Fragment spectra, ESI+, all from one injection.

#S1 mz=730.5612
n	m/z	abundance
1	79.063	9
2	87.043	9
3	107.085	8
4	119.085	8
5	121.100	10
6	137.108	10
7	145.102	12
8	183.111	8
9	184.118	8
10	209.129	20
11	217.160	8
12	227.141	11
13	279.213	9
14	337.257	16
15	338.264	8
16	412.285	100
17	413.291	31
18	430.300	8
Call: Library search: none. No formula scored well. By mass alone: 137.108 C8H13N2+, 107.085 C8H11+. Retention 500 s.

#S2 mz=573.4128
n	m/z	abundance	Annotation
1	81.068	7
2	83.083	7
3	107.085	7	C8H11+
4	126.074	5
5	147.082	9
6	151.108	8
7	152.072	6
8	243.212	5	C18H27+
9	257.253	8
10	258.249	8
11	285.279	9	C18H37O2+
12	286.282	10
13	308.221	6
14	315.147	9
15	317.174	100	C17H26NaO4+
16	318.175	10
17	571.406	30
18	573.416	98	precursor
Call: Ion formula probably C33H58NaO6+. This scan alone may not settle the call. Retention 512 s.

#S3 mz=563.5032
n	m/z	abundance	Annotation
1	81.069	15	C6H9+
2	83.086	24	C6H11+
3	95.086	25	C7H11+
4	97.101	38	C7H13+
5	109.101	15	C8H13+
6	111.116	14	C8H15+
7	125.133	15	C9H17+
8	175.147	11
9	179.181	10
10	245.226	15	C18H29+
11	262.252	11
12	263.237	40	C18H31O+
13	279.241	14
14	282.281	18
15	310.318	14
16	351.234	10
17	389.251	13
18	561.414	100
Call: Ion formula probably C36H67O4+. This scan alone may not settle the call. Retention 533 s.

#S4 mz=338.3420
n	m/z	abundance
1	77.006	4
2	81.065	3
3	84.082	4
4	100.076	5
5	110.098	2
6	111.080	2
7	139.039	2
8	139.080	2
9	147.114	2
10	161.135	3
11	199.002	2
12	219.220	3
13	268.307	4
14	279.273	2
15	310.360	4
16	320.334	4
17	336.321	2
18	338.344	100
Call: Ion formula probably C22H44NO+. This spectrum alone may not be enough to confirm it. Retention 539 s.

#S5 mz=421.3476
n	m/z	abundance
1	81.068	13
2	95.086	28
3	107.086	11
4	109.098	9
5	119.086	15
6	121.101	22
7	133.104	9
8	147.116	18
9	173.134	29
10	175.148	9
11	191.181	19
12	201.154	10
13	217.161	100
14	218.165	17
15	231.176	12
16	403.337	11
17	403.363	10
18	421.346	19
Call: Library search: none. No formula scored well. Losses from the precursor: H2O to 403.337. By mass alone: 119.086 C9H11+, 107.086 C8H11+, 95.086 C7H11+. Retention 505 s.

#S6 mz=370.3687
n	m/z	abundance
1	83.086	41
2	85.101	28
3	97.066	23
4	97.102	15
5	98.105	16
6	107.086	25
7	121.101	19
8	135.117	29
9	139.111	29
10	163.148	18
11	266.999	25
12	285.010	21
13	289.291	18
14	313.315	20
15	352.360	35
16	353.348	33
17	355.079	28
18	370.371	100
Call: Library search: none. No formula scored well. By mass alone: 163.148 C12H19+, 135.117 C10H15+, 121.101 C9H13+, 107.086 C8H11+, 97.102 C7H13+, 85.101 C6H13+, 83.086 C6H11+. Retention 507 s.

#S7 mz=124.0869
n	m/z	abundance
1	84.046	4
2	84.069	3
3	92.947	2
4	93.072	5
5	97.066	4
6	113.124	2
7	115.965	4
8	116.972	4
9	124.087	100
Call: Ion formula probably C6H10N3+. This scan alone may not settle the call. Retention 530 s.

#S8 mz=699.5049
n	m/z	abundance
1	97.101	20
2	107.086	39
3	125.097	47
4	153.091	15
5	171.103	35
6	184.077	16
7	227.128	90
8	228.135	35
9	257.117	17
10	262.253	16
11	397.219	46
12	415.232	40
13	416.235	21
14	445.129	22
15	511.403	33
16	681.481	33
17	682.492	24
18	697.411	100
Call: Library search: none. No formula scored well. By mass alone: 125.097 C8H13O+, 107.086 C8H11+, 97.101 C7H13+. Retention 502 s.

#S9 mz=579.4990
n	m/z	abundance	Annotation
1	81.070	36	C6H9+
2	83.085	63	C6H11+
3	95.085	41	C7H11+
4	97.101	61	C7H13+
5	107.085	21	C8H11+
6	109.100	39	C8H13+
7	111.117	50	C8H15+
8	119.085	24	C9H11+
9	135.116	18	C10H15+
10	149.133	17	C11H17+
11	151.114	17
12	161.132	21	C12H17+
13	165.128	29	C11H17O+
14	169.123	20	C10H17O2+
15	175.150	21
16	179.143	26	C12H19O+
17	245.228	47
18	263.238	100	C18H31O+
Call: Ion formula probably C36H67O5+. Retention 526 s.
Chance of each structure for C36H66O5 [M+H]+: 16% CCCCCCC(O)CC=CCCCCCCCC(=O)OC(CC=CCCCCCCCC(=O)O)CCCCCC; 7% CCCCCCC(O)CC=CCCCCCCCC(=O)OC(=O)CCCCCCCC=CCC(O)CCCCCC; 5% CCCCCCC(CC=CCCCCCCCC(=O)O)OC(CC=CCCCCCCCC(=O)O)CCCCCC; 3% 10-[(Z)-10-hydroxyoctadec-12-enoyl]oxyoctadec-12-enoic acid, CCCCCC=CCC(O)CCCCCCCCC(=O)OC(CC=CCCCCC)CCCCCCCCC(=O)O; 69% none of these

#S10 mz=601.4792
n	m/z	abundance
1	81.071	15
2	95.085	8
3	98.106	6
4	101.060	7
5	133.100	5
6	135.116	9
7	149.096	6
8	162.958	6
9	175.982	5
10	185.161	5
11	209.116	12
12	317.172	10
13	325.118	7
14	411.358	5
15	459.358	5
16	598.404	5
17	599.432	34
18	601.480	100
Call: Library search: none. No formula scored well. By mass alone: 135.116 C10H15+, 101.060 C5H9O2+, 81.071 C6H9+. Retention 530 s.

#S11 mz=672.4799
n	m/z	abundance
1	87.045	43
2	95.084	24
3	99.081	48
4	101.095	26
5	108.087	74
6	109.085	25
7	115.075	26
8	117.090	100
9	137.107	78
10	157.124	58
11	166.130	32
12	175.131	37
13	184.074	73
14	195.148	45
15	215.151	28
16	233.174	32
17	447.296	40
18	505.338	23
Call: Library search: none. No formula scored well. By mass alone: 115.075 C6H11O2+, 99.081 C6H11O+, 87.045 C4H7O2+. Retention 502 s.

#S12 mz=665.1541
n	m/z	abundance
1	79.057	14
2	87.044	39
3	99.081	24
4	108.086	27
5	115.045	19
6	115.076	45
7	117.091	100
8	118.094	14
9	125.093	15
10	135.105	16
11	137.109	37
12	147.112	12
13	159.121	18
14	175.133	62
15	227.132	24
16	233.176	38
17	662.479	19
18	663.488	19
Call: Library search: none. No formula scored well. By mass alone: 115.076 C6H11O2+, 99.081 C6H11O+, 87.044 C4H7O2+. Retention 503 s.

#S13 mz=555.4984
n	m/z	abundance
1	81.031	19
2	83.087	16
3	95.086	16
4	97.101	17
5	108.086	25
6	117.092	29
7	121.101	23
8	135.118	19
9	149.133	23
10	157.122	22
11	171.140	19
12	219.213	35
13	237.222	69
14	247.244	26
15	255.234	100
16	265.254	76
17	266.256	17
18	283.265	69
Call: Ion formula probably C34H67O5+. This scan alone may not settle the call. Retention 535 s.

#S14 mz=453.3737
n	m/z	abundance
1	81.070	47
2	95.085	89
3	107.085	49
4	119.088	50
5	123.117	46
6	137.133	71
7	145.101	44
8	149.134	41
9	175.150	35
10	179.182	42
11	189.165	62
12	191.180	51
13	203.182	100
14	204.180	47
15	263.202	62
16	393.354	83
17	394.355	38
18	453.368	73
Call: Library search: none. No formula scored well. By mass alone: 145.101 C11H13+, 137.133 C10H17+, 123.117 C9H15+, 107.085 C8H11+, 81.070 C6H9+. Retention 529 s.

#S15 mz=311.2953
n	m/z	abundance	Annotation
1	81.069	23	C6H9+
2	83.085	35	C6H11+
3	93.069	17	C7H9+
4	95.086	28	C7H11+
5	97.064	19	C6H9O+
6	97.101	43	C7H13+
7	107.086	15	C8H11+
8	109.101	15	C8H13+
9	111.116	24	C8H15+
10	121.101	33	C9H13+
11	125.133	17	C9H17+
12	135.117	40	C10H15+
13	149.134	26
14	163.149	20	C12H19+
15	247.244	100
16	248.246	17
17	265.254	54	C18H33O+ (C2H6O lost)
18	311.296	16	precursor
Call: The ion is C20H39O2+. Class: Fatty Acyls. Retention 517 s.

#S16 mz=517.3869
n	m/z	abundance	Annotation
1	81.070	3
2	83.085	2
3	109.065	2
4	163.079	4
5	207.097	2
6	233.116	100	C12H18NaO3+
7	234.118	7
8	235.126	4
9	321.279	6	C21H37O2+
10	515.374	8
11	517.386	96	precursor
Call: Likely formula C30H54O5 ([M+Na]+, ion C30H54NaO5+). This scan alone may not settle the call. Retention 518 s.

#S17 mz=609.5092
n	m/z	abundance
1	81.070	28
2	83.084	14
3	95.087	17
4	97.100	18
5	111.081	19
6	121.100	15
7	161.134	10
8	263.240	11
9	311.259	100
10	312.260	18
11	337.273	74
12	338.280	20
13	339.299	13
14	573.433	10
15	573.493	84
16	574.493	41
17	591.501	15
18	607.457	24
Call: Likely formula C37H68O6 ([M+H]+, ion C37H69O6+). Retention 540 s.

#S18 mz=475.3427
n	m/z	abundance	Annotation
1	81.069	3
2	95.085	7	C7H11+
3	99.043	4
4	105.033	41	C7H5O+
5	106.035	3
6	109.098	3
7	121.102	4
8	133.102	2
9	149.060	100	C9H9O2+
10	150.062	6
11	163.075	5	C10H11O2+
12	193.122	4	C12H17O2+
13	217.121	3
14	295.269	5
15	309.280	49	C20H37O2+
16	310.284	11
17	472.350	4
18	473.360	5
Call: Tentatively 2-[2-[(Z)-octadec-9-enoyl]oxyethoxy]ethyl benzoate, CCCCCCCCC=CCCCCCCCC(=O)OCCOCCOC(=O)c1ccccc1 or a related isomer (C29H46O5, [M+H]+). Retention 514 s.
Chance of each structure for C29H46O5 [M+H]+: 70% 2-[2-[(Z)-octadec-9-enoyl]oxyethoxy]ethyl benzoate, CCCCCCCCC=CCCCCCCCC(=O)OCCOCCOC(=O)c1ccccc1; 30% none of these

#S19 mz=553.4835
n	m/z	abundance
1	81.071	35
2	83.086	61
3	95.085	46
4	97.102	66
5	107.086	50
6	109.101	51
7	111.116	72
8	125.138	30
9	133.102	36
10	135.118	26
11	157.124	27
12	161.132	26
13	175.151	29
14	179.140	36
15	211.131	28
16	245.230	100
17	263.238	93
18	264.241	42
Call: Ion formula probably C34H65O5+. This scan alone may not settle the call. Retention 519 s.

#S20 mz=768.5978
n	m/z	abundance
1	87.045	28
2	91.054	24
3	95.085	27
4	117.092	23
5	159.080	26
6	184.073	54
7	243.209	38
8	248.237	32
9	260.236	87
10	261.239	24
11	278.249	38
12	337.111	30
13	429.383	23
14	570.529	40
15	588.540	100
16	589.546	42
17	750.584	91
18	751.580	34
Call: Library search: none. No formula scored well. Losses from the precursor: H2O to 750.584. By mass alone: 95.085 C7H11+, 91.054 C7H7+. Retention 498 s.

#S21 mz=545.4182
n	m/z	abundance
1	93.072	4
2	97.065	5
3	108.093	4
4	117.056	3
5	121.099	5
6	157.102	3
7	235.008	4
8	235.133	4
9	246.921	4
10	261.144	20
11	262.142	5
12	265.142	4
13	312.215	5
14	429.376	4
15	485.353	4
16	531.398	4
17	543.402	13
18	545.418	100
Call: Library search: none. No formula scored well. By mass alone: 157.102 C12H13+, 97.065 C6H9O+. Retention 525 s.

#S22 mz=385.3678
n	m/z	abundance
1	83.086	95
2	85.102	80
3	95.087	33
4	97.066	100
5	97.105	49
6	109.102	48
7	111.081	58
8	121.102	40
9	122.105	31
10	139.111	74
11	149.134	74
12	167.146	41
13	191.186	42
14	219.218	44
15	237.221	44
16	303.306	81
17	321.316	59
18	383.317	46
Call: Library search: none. No formula scored well. By mass alone: 111.081 C7H11O+, 85.102 C6H13+, 83.086 C6H11+. Retention 509 s.

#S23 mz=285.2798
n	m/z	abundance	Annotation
1	75.045	4
2	81.070	4
3	83.084	5
4	85.101	12	C6H13+
5	89.060	6
6	97.103	6
7	103.075	10	C5H11O2+
8	107.086	4
9	109.099	4
10	121.102	4
11	131.108	4
12	173.152	6
13	257.248	100	C16H33O2+ (C2H4 lost)
14	258.253	12
15	259.255	5
16	261.897	11
17	275.260	27
18	285.280	9	precursor
Call: Tentatively ethyl hexadecanoate, CCCCCCCCCCCCCCCC(=O)OCC or a related isomer (C18H36O2, [M+H]+). Class: Fatty Acyls. Retention 511 s.
Chance of each structure for C18H36O2 [M+H]+: 67% ethyl hexadecanoate, CCCCCCCCCCCCCCCC(=O)OCC; 33% none of these

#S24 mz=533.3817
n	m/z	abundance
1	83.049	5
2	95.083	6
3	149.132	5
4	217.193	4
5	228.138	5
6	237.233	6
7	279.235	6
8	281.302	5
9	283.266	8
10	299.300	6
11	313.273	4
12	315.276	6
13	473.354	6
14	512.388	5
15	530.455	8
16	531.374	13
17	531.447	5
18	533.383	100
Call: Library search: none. No formula scored well. By mass alone: 149.132 C11H17+, 83.049 C5H7O+. Retention 502 s.

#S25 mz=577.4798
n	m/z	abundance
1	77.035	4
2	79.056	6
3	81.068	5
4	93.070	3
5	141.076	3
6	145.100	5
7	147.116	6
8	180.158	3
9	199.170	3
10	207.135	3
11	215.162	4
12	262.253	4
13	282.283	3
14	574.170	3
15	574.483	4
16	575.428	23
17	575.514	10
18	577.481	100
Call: Ion formula probably C34H66NaO5+. Another ion of the same compound would help confirm this. Retention 536 s.

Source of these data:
Organism: Homo sapiens
MS platform: maXis
Preparation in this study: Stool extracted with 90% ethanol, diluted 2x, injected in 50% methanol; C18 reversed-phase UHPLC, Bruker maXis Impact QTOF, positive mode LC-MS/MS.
Extract: 90% ethanol
Treatment: antibiotic use: <1 month
Cesarean delivery: No
Material: stool
Clinical group: rotavirus vaccine non-responder
Dataset: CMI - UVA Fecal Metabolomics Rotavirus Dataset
